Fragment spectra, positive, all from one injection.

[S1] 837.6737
strong (>30%): 654.611
medium (5-30%): 146.981 [C2H5NaO4P+] 184.072 778.602 [C44H86NNaO6P+ (C3H9N lost)]
ID: Probably SM 42:1;O2, C47H95N2O6P, as [M+Na]+. Estimated probability 0.81. Elutes at 3495 s.

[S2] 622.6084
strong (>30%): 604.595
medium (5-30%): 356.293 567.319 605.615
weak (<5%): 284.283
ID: Ion formula probably C40H80NO3+. Elutes at 3497 s.

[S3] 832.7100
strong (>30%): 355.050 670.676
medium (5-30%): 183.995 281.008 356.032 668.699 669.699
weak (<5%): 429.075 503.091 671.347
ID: Ion formula probably C48H96NO9+. What was isolated is the M+2 isotope of that ion. Elutes at 3498 s.

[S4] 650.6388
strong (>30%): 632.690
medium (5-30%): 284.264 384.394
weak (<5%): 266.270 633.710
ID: Ion formula probably C42H84NO3+. Elutes at 3502 s.

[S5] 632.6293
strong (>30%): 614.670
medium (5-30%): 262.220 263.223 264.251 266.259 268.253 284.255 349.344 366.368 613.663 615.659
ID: The ion is C42H82NO2+. This scan alone may not settle the call. Elutes at 3513 s.

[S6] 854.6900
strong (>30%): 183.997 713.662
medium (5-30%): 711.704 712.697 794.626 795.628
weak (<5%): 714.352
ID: Ion formula probably C50H97NO7P+. This scan alone may not settle the call. Estimated probability 0.51. Elutes at 3521 s.

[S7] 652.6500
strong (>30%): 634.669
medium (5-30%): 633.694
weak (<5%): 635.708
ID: Reads as inorganic or metal-containing ion. This scan alone may not settle the call. Estimated probability 0.78. Elutes at 3526 s.

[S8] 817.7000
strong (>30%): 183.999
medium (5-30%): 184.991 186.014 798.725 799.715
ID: Ion formula probably C47H96N2O6P+. What was isolated is the M+2 isotope of that ion. Estimated probability 0.58. Elutes at 3528 s.

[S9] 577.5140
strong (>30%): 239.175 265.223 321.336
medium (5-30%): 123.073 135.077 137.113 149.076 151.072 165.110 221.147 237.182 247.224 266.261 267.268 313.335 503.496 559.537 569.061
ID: The ion is C37H69O4+. This scan alone may not settle the call. Elutes at 3542 s.

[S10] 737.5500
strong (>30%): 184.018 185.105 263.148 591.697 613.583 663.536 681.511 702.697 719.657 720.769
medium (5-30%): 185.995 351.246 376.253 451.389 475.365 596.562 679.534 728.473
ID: Ion formula probably C42H78N2O6P+. This scan alone may not settle the call. Elutes at 3543 s.

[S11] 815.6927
strong (>30%): 184.030 653.684 [C42H89N2O2+ (C5H7O4P lost)]
medium (5-30%): 652.694 [C43H90NO2+ (C4H6NO4P lost)] 797.716
ID: Probably SM 42:1;O2, C47H95N2O6P, as [M+H]+. Estimated probability 0.78. Elutes at 3549 s.

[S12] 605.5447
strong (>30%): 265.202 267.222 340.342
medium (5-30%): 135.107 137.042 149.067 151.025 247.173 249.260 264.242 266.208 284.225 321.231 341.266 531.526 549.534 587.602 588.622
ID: The ion is C39H73O4+. This scan alone may not settle the call. Elutes at 3552 s.

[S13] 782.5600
strong (>30%): 183.981 723.485 [C39H73NaO8P+ (C3H9N lost)]
medium (5-30%): 599.519 641.618 657.644 658.646
weak (<5%): 392.265 420.304 [C23H43NNaO4+] 627.536 724.509
ID: Probably PC 34:1, C42H82NO8P, as [M+Na]+. Estimated probability 0.72. Elutes at 3557 s.

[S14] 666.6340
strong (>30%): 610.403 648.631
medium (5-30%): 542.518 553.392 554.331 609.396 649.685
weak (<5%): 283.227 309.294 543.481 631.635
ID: Ion formula probably C42H84NO4+. This scan alone may not settle the call. Elutes at 3570 s.

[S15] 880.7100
strong (>30%): 184.029
medium (5-30%): 579.589 592.559 607.529 621.543 739.711 793.573 821.734 862.659 863.649
weak (<5%): 185.056 [C5H14O5P+] 282.979 286.998 581.646 824.690 827.825
ID: A weak lead: PC O-44:4, C52H98NO7P, [M+H]+. This scan alone may not settle the call. Estimated probability 0.68. Elutes at 3575 s.

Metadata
Sample origin: Homo sapiens
MS platform: LTQ Orbitrap Velos
Preparation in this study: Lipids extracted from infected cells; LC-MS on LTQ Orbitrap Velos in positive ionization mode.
Strain: 2B4
Dose: MOI 5
Time: 24 h post-infection
Method: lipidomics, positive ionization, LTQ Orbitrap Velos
Material: cells
Treatment: icSARS-CoV infection
Project: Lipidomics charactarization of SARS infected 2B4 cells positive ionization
Tags: proteomics
Repository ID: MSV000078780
